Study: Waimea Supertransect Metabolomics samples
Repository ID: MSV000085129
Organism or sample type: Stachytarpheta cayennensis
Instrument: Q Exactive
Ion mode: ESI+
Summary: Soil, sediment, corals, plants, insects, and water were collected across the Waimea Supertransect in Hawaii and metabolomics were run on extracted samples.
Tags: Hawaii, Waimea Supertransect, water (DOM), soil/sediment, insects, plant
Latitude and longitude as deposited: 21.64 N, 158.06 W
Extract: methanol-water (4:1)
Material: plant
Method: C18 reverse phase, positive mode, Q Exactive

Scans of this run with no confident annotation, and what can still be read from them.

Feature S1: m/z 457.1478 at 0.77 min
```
- 133.1010 (6) <C10H13+>
- 191.1427 (6) <C13H19O+>
- 203.0525 (5) <C6H12NaO6+>
- 277.1774 (6)
- 289.0527 (5) <C9H14NaO9+>
- 295.1873 (4)
- 303.0104 (5)
- 305.0266 (27) <C12H10NaO8+>
- 413.1557 (10)
- 457.1451 (100) <C22H26NaO9+ (precursor)>
```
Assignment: Best ion formula, uncertain: C22H26NaO9+. Estimated probability 0.63.

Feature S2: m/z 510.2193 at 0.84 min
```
- 86.0606 (12) <C4H8NO+>
- 87.0446 (33) <C4H7O2+>
- 104.0710 (100) <C4H10NO2+>
- 209.0807 (8) <C11H13O4+>
```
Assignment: Best ion formula, uncertain: C21H36NO13+. Estimated probability 0.51.

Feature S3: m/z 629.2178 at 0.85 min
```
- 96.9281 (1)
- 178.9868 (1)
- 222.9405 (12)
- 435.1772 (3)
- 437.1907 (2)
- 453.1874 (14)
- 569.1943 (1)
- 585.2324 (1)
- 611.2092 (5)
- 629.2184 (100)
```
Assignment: Neutral losses: H2O to 611.2092, C6H8O6 to 453.1874.

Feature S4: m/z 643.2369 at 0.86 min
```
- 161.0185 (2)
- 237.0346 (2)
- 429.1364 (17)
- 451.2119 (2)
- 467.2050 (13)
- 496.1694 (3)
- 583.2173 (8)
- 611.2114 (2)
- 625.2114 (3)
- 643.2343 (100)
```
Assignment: Neutral losses: CH4O to 611.2114, C2H4O2 to 583.2173, C6H8O6 to 467.2050.

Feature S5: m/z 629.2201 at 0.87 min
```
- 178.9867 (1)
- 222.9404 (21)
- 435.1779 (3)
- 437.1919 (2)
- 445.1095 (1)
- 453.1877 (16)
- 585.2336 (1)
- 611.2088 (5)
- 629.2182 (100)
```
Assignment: Best ion formula, uncertain: C27H42KO14+. This ion alone may not settle the call.

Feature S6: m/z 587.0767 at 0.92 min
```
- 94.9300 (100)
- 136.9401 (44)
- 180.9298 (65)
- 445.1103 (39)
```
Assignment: Likely inorganic or metal-containing ion. Estimated probability 0.80.

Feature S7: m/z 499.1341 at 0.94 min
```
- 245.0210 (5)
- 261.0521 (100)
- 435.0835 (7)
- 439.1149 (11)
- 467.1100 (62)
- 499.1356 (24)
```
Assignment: Neutral losses: CH4O to 467.1100, C2H4O2 to 439.1149.

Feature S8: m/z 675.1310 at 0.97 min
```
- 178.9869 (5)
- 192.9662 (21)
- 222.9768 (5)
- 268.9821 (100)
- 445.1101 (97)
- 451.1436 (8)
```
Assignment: Likely inorganic or metal-containing ion. Estimated probability 0.80.

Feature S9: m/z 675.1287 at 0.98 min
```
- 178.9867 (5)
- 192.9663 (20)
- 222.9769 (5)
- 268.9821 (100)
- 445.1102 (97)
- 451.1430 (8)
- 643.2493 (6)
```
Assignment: Likely inorganic or metal-containing ion. Estimated probability 0.80.

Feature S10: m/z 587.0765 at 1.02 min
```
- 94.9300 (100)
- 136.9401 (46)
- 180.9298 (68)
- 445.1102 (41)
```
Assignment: Likely inorganic or metal-containing ion. Estimated probability 0.80.

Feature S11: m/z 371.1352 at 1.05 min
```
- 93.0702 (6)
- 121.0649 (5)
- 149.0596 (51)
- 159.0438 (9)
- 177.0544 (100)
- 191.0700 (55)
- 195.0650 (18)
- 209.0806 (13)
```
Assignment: No annotation.

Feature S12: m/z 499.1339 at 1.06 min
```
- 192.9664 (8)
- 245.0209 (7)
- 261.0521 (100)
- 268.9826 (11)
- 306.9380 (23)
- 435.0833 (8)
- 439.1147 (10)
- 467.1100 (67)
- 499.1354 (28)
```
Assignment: Tentative formulas, best first: C20H29NaO11P+ (score 0.40, explains 76%). Neutral losses: CH4O to 467.1100, C2H4O2 to 439.1147.

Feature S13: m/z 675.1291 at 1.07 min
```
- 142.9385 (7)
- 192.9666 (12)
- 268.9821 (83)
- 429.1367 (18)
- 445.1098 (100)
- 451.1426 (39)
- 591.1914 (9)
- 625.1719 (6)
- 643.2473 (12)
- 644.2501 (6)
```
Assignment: Likely inorganic or metal-containing ion. Estimated probability 0.80.

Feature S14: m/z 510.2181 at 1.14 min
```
- 81.0704 (4) <C6H9+>
- 86.0606 (11) <C4H8NO+>
- 87.0446 (32) <C4H7O2+>
- 104.0709 (100) <C4H10NO2+>
- 209.0807 (7) <C11H13O4+>
```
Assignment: Best ion formula, uncertain: C21H36NO13+. Estimated probability 0.51.

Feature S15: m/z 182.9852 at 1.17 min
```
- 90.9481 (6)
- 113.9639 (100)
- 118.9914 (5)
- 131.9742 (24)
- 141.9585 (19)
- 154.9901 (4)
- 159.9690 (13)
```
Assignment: Likely inorganic or metal-containing ion. Estimated probability 0.80.
